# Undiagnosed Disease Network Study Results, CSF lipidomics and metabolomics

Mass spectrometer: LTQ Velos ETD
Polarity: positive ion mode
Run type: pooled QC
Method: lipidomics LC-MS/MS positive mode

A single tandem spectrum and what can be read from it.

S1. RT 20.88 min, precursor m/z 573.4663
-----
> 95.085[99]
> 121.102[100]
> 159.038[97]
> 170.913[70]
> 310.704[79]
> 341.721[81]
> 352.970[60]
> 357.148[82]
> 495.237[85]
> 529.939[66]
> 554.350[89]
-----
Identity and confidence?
Ion formula probably C40H61O2+.
